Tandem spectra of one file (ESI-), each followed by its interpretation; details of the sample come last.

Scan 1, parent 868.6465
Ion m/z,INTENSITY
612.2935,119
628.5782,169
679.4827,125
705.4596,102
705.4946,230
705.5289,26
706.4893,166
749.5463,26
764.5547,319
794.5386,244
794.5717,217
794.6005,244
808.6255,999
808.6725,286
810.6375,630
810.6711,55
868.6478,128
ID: Best ion formula, uncertain: C49H90NO11-. Another ion of the same compound would help confirm this. The spectrum may be mixed. Eluted at 1.6 min. Energy setting: 30.

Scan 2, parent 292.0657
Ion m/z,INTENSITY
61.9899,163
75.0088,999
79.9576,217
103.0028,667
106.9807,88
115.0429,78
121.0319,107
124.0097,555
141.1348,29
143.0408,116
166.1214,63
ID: Fragments with one fitting formula: 103.0028 C3H3O4-, 75.0088 C2H3O3-. The spectrum may be mixed. Eluted at 1.6 min. Energy setting: 30.

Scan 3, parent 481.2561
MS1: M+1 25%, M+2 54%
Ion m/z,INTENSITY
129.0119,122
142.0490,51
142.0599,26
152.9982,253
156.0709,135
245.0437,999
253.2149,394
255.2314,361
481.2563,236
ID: A weak lead: LPG 16:1, C22H43O9P, [M-H]-. Estimated probability 0.82. Eluted at 1.6 min. Energy setting: 30.
Assigned peaks: m/z 255.2314 C16H31O2-; m/z 481.2563 precursor

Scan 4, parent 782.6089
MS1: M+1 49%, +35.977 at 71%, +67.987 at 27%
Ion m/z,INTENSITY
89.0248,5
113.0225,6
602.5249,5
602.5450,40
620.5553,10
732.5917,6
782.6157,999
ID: [M-H]- of HexCer 39:2;O3, C45H85NO9. This scan alone may not settle the call. Estimated probability 0.91. Eluted at 1.6 min. Energy setting: 30.
Assigned peaks: m/z 89.0248 C3H5O3-; m/z 602.5249 C39H70O4-•; m/z 620.5553 C43H72O2-•; m/z 782.6157 precursor

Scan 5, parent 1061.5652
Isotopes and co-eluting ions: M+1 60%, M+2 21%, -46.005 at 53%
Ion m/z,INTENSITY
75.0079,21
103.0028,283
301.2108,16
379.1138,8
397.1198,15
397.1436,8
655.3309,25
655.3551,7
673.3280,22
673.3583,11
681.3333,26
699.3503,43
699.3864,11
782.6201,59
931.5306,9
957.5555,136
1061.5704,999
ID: Fragments with one fitting formula: 103.0028 C3H3O4-, 75.0079 C2H3O3-. Eluted at 1.6 min. Energy setting: 30.

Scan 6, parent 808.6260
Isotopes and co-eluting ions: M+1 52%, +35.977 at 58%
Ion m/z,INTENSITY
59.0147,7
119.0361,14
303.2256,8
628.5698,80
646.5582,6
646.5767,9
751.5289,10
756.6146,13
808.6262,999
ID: Likely the lipid HexCer 41:3;O3 (C47H87NO9, [M-H]-). Estimated probability 0.84. Eluted at 1.6 min. Energy setting: 30.
Assigned peaks: m/z 59.0147 C2H3O2-; m/z 628.5698 C41H74NO3- loss of C6H12O6; m/z 646.5767 C41H76NO4- loss of C6H10O5; m/z 808.6262 precursor

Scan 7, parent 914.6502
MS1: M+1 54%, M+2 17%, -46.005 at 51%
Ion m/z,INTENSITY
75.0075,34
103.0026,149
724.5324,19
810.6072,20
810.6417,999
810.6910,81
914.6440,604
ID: Best ion formula, uncertain: C50H93NO11P-. Another ion of the same compound would help confirm this. Eluted at 1.6 min. Energy setting: 30.

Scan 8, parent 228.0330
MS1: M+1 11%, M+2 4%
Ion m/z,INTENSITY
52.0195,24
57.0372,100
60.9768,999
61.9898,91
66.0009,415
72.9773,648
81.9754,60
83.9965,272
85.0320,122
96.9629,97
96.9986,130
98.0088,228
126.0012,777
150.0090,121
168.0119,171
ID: Composition C9H10NO4S-; not identified further. This scan alone may not settle the call. Eluted at 1.6 min. Energy setting: 30.

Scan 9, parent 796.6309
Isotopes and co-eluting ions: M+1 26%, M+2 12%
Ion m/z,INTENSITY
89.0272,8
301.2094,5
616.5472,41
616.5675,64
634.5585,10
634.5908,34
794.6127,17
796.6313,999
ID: Likely formula C46H87NO9 ([M-H]-, ion C46H86NO9-). This scan alone may not settle the call. Estimated probability 0.90. Eluted at 1.6 min. Energy setting: 30.
Assigned peaks: m/z 616.5472 C43H70NO- loss of C3H16O8; m/z 616.5675 C40H74NO3- loss of C6H12O6; m/z 634.5908 C44H76NO- loss of C2H10O8; m/z 796.6313 precursor

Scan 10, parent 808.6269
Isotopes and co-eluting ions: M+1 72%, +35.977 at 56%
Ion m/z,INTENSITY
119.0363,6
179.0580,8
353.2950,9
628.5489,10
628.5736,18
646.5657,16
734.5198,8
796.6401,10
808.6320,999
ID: Best ion formula, uncertain: C47H86NO9-. This scan alone may not settle the call. Estimated probability 0.82. Eluted at 1.6 min. Energy setting: 30.
Assigned peaks: m/z 179.0580 C9H9NO3-•; m/z 646.5657 C45H74O2-•; m/z 808.6320 precursor

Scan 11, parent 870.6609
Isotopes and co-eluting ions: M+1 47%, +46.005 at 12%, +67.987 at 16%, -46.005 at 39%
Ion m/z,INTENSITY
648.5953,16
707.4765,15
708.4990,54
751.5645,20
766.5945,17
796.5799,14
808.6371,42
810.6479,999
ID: Best ion formula, uncertain: C49H92NO11-. Estimated probability 0.72. Eluted at 1.6 min. Energy setting: 30.
Assigned peaks: m/z 810.6479 C47H88NO9- loss of C2H4O2

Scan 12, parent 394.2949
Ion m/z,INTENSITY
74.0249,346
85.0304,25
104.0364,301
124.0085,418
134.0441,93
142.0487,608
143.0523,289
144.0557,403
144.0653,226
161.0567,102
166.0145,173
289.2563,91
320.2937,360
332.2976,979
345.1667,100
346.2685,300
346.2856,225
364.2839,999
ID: Best ion formula, uncertain: C23H40NO4-. This scan alone may not settle the call. The spectrum may be mixed. Eluted at 1.7 min. Energy setting: 30.

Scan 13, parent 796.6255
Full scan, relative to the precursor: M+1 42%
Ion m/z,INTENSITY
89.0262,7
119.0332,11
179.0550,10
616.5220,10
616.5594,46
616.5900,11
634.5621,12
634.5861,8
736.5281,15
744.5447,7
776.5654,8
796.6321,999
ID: Likely the lipid HexCer 40:2;O3 (C46H87NO9, [M-H]-). Estimated probability 0.89. Eluted at 1.7 min. Energy setting: 30.
Assigned peaks: m/z 179.0550 C6H11O6-; m/z 616.5220 C43H68O2-•; m/z 616.5594 C44H72O-•; m/z 616.5900 C37H78NO5- loss of C9H8O4; m/z 634.5621 C36H76NO7- loss of C10H10O2; m/z 796.6321 precursor

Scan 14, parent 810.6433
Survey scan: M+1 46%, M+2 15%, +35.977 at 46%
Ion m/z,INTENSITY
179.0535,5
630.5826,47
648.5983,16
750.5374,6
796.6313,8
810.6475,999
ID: Likely the lipid HexCer 41:2;O3 (C47H89NO9, [M-H]-). This scan alone may not settle the call. Estimated probability 0.79. Eluted at 1.7 min. Energy setting: 30.
Assigned peaks: m/z 630.5826 C41H76NO3- loss of C6H12O6; m/z 796.6313 C46H86NO9- loss of CH2; m/z 810.6475 precursor

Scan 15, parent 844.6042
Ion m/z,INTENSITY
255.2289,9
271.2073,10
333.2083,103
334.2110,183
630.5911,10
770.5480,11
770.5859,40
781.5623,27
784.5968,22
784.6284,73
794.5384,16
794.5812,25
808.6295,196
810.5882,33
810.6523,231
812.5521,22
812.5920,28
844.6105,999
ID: Best ion formula, uncertain: C46H87NO10P-. Eluted at 1.7 min. Energy setting: 30.

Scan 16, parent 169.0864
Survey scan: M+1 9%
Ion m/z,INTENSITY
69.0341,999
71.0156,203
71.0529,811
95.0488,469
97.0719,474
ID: Composition C9H13O3-; not identified further. Some main peaks are unassigned, so the spectrum may be mixed. Eluted at 1.7 min. Energy setting: 30.

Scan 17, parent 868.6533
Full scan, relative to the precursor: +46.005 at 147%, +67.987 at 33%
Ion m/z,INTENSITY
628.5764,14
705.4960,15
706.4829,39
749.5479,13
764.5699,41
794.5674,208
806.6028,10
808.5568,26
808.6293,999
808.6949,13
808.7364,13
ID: Best ion formula, uncertain: C49H90NO11-. Another ion of the same compound would help confirm this. Estimated probability 0.51. Eluted at 1.7 min. Energy setting: 30.
Assigned peaks: m/z 764.5699 C44H78NO9- loss of C5H12O2; m/z 808.6293 C47H86NO9- loss of C2H4O2

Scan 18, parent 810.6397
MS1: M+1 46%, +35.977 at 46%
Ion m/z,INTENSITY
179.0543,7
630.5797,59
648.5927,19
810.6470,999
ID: Likely the lipid HexCer 41:2;O3 (C47H89NO9, [M-H]-). Estimated probability 0.85. Eluted at 1.7 min. Energy setting: 30.
Assigned peaks: m/z 630.5797 C41H76NO3- loss of C6H12O6; m/z 648.5927 C41H78NO4- loss of C6H10O5; m/z 810.6470 precursor

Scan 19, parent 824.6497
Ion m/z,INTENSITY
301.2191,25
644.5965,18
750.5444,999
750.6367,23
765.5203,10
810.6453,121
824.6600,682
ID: Best ion formula, uncertain: C48H88NO9-. What was isolated is the M+2 isotope of that ion. The spectrum may be mixed. Eluted at 1.7 min. Energy setting: 30.

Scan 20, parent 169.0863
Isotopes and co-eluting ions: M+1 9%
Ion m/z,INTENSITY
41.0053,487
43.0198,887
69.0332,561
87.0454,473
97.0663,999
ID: Likely formula C9H14O3 ([M-H]-, ion C9H13O3-). Estimated probability 0.87. Eluted at 1.7 min. Energy setting: 30.
Assigned peaks: m/z 43.0198 C2H3O- loss of C7H10O2; m/z 87.0454 C4H7O2- loss of C5H6O; m/z 97.0663 C6H9O- loss of C3H4O2

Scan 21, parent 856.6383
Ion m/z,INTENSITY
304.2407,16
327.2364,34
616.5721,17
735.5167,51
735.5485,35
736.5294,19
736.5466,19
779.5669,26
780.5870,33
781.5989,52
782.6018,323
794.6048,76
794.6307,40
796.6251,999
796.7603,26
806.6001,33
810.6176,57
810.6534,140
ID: Likely formula C47H90NO7P ([M+HCOO]-, ion C48H91NO9P-). Likely class: Glycerophospholipids. Estimated probability 0.85. Eluted at 1.7 min. Energy setting: 30.
Assigned peaks: m/z 782.6018 C45H85NO7P- loss of C3H6O2; m/z 794.6048 C46H85NO7P- loss of C2H6O2; m/z 796.6251 C46H87NO7P- loss of C2H4O2

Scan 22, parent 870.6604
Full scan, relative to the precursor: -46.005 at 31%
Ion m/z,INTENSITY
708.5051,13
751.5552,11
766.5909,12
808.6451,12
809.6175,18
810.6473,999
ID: Best ion formula, uncertain: C49H92NO11-. Estimated probability 0.72. Eluted at 1.7 min. Energy setting: 30.
Assigned peaks: m/z 810.6473 C47H88NO9- loss of C2H4O2

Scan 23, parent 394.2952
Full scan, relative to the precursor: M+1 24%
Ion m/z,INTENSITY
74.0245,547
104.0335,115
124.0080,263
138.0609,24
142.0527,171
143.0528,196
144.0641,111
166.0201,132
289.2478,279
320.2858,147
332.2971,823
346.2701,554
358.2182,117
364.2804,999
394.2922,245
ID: Best ion formula, uncertain: C23H40NO4-. This scan alone may not settle the call. Eluted at 1.7 min. Energy setting: 30.

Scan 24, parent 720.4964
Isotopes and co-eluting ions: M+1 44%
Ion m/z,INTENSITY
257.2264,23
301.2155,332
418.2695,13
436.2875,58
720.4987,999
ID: A weak lead: PE O-36:6, C41H72NO7P, [M-H]-. Estimated probability 0.51. Eluted at 1.7 min. Energy setting: 30.
Assigned peaks: m/z 257.2264 C19H29-; m/z 301.2155 C20H29O2-; m/z 720.4987 precursor

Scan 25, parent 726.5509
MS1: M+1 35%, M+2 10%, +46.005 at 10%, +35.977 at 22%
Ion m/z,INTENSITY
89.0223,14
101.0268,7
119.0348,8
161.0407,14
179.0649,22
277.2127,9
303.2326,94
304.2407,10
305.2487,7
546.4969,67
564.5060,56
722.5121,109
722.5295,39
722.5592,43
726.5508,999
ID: Composition C41H76NO9-; not identified further. This scan alone may not settle the call. Eluted at 1.7 min. Energy setting: 30.

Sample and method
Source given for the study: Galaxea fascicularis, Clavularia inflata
Acquired on: ABI Sciex 6600 TripleTOF
Material: whole coral holobiont
Method: HILIC, negative mode
Treatment: heat stress (33 °C)
Time: 72 h
Sample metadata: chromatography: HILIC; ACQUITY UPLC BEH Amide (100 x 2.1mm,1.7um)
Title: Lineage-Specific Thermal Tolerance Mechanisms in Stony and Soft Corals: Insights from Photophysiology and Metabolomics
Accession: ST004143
